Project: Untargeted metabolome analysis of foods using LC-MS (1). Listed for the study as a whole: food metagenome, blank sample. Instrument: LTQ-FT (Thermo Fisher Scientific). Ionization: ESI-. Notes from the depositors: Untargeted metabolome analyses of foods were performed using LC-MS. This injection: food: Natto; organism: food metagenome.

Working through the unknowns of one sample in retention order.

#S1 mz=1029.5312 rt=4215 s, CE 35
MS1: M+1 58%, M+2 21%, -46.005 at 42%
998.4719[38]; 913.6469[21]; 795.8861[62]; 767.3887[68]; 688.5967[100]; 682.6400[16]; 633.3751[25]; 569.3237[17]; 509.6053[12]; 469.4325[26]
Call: Ion formula probably C49H69N14O11-. Much of the strong signal is not assigned to this ion.

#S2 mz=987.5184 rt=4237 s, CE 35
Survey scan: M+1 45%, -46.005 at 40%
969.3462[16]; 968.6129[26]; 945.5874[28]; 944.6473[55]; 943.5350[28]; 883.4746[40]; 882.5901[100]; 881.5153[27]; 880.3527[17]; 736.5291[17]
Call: Ion formula probably C49H79O20-. Much of the strong signal is not assigned to this ion.

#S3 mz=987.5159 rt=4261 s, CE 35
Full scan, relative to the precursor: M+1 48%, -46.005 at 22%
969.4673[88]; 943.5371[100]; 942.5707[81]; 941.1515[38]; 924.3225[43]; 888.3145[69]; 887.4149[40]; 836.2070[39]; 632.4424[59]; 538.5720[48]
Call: Ion formula probably C49H79O20-. Much of the strong signal is not assigned to this ion.

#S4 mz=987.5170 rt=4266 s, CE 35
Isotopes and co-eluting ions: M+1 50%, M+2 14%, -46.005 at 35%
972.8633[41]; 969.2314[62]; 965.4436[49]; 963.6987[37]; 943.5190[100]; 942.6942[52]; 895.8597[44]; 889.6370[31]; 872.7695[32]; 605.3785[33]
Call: Ion formula probably C49H79O20-. Much of the strong signal is not assigned to this ion.

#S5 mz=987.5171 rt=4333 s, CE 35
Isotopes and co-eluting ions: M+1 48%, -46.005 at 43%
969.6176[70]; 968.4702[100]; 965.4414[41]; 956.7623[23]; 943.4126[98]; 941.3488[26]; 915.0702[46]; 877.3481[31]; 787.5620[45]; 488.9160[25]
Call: Ion formula probably C49H79O20-. Much of the strong signal is not assigned to this ion.

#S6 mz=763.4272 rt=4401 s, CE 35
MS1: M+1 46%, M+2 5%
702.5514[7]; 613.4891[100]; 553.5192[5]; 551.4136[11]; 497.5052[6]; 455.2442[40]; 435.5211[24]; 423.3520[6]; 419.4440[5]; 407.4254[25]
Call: Ion formula probably C41H63O13-. Much of the strong signal is not assigned to this ion.

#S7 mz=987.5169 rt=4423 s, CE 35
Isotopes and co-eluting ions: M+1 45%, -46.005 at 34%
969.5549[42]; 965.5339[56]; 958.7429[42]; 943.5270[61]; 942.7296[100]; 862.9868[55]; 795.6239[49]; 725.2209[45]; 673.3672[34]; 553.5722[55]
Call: Ion formula probably C49H79O20-. Much of the strong signal is not assigned to this ion.

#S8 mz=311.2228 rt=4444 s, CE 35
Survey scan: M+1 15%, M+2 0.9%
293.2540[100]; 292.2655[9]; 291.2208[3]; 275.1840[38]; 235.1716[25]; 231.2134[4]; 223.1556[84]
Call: Ion formula probably C18H31O4-. Much of the strong signal is not assigned to this ion.

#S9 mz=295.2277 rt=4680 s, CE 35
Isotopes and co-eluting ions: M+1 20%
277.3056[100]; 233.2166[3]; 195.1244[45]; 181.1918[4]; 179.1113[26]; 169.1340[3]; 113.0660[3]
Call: Ion formula probably C18H31O3-. Another ion of the same compound would help confirm this. Much of the strong signal is not assigned to this ion.

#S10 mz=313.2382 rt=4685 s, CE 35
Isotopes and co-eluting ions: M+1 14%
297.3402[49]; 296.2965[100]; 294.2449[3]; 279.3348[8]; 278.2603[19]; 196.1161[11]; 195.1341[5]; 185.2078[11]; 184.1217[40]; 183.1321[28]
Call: Ion formula probably C18H33O4-. A better scan would help confirm this. Much of the strong signal is not assigned to this ion.

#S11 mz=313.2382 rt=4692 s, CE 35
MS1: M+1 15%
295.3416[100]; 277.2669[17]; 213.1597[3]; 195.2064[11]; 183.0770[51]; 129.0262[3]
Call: Ion formula probably C18H33O4-. A better scan would help confirm this. Much of the strong signal is not assigned to this ion.

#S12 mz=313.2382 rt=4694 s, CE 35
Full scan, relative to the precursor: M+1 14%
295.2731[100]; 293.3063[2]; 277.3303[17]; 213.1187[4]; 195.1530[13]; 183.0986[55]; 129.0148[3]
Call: Ion formula probably C18H33O4-. A better scan would help confirm this. Much of the strong signal is not assigned to this ion.

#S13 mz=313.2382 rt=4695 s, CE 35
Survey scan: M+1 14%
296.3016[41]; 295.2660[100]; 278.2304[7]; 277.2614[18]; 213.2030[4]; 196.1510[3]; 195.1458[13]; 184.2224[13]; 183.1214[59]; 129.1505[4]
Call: Ion formula probably C18H33O4-. A better scan would help confirm this. Much of the strong signal is not assigned to this ion.

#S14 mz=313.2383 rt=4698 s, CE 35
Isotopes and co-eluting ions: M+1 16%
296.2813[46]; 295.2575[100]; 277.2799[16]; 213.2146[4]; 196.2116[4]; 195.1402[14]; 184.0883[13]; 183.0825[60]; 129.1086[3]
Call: Ion formula probably C18H33O4-. A better scan would help confirm this. Much of the strong signal is not assigned to this ion.

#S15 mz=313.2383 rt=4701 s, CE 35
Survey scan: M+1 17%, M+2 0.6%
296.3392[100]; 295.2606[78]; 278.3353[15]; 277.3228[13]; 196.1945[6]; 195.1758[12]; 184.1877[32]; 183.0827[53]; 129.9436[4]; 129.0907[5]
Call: Ion formula probably C18H33O4-. A better scan would help confirm this. Much of the strong signal is not assigned to this ion.

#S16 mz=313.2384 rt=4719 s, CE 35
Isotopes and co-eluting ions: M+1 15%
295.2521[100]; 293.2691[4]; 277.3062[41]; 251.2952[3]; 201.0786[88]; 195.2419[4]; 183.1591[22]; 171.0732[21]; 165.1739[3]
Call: Ion formula probably C18H33O4-. A better scan would help confirm this. Much of the strong signal is not assigned to this ion.

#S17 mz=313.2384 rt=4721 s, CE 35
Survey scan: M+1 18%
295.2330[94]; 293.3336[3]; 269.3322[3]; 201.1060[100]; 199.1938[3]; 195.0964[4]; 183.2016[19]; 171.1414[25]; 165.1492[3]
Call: Ion formula probably C18H33O4-. Much of the strong signal is not assigned to this ion.

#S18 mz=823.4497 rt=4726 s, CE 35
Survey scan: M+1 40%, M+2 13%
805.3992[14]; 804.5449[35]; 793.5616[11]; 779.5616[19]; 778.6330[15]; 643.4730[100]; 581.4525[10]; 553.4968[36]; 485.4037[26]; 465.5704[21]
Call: Ion formula probably C43H67O15-. Much of the strong signal is not assigned to this ion.

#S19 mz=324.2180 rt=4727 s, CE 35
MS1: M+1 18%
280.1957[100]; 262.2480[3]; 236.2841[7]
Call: Ion formula probably C18H30NO4-. Much of the strong signal is not assigned to this ion.

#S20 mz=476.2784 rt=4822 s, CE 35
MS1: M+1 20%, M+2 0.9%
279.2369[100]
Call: Ion formula probably C23H43NO7P-. A better scan would help confirm this.

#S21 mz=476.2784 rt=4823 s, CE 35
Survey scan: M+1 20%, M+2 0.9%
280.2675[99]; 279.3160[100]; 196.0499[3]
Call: Ion formula probably C23H43NO7P-. A better scan would help confirm this.

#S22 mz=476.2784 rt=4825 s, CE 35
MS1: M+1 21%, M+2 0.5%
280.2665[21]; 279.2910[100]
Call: A weak lead: LPE 18:2, C23H44NO7P, [M-H]-. A better scan would help confirm this. Estimated probability 0.66.
Annotated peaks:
  280.2665 C18H34NO- (C5H9O6P lost)

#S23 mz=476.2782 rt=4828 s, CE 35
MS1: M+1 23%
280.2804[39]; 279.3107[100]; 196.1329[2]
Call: Ion formula probably C23H43NO7P-. A better scan would help confirm this. Much of the strong signal is not assigned to this ion.

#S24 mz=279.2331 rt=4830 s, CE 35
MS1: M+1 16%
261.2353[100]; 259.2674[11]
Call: Ion formula C18H31O2-; adduct and structure open. A better scan would help confirm this. Much of the strong signal is not assigned to this ion.

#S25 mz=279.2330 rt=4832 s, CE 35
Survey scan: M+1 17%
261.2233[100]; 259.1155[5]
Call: C18H31O2-; most likely C18H32O2 as [M-H]-. No structure assigned. Estimated probability 0.70.
Annotated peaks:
  261.2233 C18H29O- (H2O lost)

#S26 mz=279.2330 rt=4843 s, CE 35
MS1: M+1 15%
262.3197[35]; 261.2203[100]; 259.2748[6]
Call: Ion formula C18H31O2-; adduct and structure open. A better scan would help confirm this. Estimated probability 0.94.
Annotated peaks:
  261.2203 C18H29O- (H2O lost)

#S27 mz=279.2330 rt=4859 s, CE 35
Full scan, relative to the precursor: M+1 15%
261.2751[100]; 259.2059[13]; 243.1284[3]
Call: Ion formula probably C18H31O2-. Much of the strong signal is not assigned to this ion.

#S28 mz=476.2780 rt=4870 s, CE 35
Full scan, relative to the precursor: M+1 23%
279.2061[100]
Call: Ion formula probably C23H43NO7P-. A better scan would help confirm this.

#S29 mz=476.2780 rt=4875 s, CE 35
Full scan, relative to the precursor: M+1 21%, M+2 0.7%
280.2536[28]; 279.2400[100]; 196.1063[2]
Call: Ion formula probably C23H43NO7P-. A better scan would help confirm this.

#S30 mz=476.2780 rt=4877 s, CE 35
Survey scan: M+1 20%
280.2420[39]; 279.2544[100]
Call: A weak lead: LPE 18:2, C23H44NO7P, [M-H]-. A better scan would help confirm this. Estimated probability 0.67.

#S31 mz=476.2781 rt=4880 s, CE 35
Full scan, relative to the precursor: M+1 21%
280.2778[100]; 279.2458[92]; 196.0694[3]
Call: A weak lead: LPE 18:2, C23H44NO7P, [M-H]-. A better scan would help confirm this. Estimated probability 0.67.

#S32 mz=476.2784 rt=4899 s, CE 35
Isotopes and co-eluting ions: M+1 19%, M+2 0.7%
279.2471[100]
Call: A weak lead: LPE 18:2, C23H44NO7P, [M-H]-. A better scan would help confirm this. Estimated probability 0.67.

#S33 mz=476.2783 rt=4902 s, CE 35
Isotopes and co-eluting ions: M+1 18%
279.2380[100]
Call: Ion formula probably C23H43NO7P-. A better scan would help confirm this.

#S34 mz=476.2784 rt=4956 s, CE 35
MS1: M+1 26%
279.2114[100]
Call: A weak lead: LPE 18:2, C23H44NO7P, [M-H]-. A better scan would help confirm this. Estimated probability 0.67.
